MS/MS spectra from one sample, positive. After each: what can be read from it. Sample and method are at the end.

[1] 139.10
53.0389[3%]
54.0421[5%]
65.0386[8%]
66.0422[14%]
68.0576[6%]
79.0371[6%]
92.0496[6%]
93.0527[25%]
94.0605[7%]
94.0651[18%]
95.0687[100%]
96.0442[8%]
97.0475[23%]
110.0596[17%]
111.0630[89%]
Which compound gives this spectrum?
Low-mass fragments fit 110.0596 C6H8NO+, 96.0442 C5H6NO+, 94.0651 C6H8N+, 65.0386 C5H5+. RT = 10.3 min

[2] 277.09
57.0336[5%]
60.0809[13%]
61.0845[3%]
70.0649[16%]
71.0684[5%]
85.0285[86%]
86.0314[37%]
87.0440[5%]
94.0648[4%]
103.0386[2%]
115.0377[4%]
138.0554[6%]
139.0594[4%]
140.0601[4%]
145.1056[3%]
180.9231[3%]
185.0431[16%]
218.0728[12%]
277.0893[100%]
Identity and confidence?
Low-mass fragments fit 138.0554 C7H8NO2+, 87.0440 C4H7O2+, 85.0285 C4H5O2+, 70.0649 C4H8N+, 60.0809 C3H10N+, 57.0336 C3H5O+. Possible markers: 85.0285 (the acylcarnitine marker), 70.0649 (proline immonium). RT = 10.3 min

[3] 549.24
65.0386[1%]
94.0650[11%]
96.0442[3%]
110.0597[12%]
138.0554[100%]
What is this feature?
Low-mass fragments fit 138.0554 C7H8NO2+, 110.0597 C6H8NO+, 94.0650 C6H8N+. RT = 10.3 min

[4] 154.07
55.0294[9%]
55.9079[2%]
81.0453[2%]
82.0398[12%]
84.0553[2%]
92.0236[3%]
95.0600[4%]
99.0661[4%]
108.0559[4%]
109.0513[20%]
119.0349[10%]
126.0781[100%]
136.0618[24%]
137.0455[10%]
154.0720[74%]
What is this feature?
Low-mass fragments fit 55.0294 C2H3N2+. RT = 10.4 min

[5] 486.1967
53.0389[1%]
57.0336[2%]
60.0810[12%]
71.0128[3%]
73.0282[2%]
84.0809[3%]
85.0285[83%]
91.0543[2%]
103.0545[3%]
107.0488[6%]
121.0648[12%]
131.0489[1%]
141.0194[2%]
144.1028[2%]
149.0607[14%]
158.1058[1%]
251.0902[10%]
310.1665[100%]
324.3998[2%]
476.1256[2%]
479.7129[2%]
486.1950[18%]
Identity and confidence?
Low-mass fragments fit 121.0648 C8H9O+, 107.0488 C7H7O+, 85.0285 C4H5O2+, 60.0810 C3H10N+. Possible markers: 85.0285 (the acylcarnitine marker). RT = 10.4 min

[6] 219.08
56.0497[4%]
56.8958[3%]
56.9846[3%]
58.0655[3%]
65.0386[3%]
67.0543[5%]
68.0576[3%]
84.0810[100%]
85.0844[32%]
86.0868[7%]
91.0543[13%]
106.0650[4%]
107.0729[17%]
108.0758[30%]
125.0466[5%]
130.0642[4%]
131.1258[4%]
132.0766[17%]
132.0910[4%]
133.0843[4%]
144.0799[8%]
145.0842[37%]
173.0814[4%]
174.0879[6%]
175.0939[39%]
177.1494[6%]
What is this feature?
Low-mass fragments fit 91.0543 C7H7+, 84.0810 C5H10N+, 67.0543 C5H7+. Possible markers: 84.0810 (lysine or pipecolate immonium). RT = 10.4 min

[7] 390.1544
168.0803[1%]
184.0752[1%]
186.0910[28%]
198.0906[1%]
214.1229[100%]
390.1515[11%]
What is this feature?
No annotation. RT = 10.5 min

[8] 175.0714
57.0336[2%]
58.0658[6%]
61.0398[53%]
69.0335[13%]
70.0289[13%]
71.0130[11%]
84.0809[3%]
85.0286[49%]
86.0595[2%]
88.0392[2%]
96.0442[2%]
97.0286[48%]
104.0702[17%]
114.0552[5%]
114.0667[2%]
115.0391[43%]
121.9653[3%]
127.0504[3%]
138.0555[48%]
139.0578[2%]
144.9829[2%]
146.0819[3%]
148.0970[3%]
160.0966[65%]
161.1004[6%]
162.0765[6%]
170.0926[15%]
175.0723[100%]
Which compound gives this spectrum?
Low-mass fragments fit 115.0391 C5H7O3+, 114.0552 C5H8NO2+, 104.0702 C4H10NO2+, 97.0286 C5H5O2+, 85.0286 C4H5O2+, 71.0130 C3H3O2+, 70.0289 C3H4NO+, 69.0335 C4H5O+. RT = 10.5 min

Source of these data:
Sample origin: Homo sapiens
Acquired on: Q Exactive
Study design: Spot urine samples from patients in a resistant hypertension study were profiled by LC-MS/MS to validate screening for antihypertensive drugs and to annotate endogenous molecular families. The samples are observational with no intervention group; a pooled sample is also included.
Clinical group: resistant hypertension patients
Extract: chloroform/methanol/water (1:3:1)
Method: pHILIC, Q Exactive, positive mode MS/MS
Smoking: ExSmoker
Material: urine
Dataset: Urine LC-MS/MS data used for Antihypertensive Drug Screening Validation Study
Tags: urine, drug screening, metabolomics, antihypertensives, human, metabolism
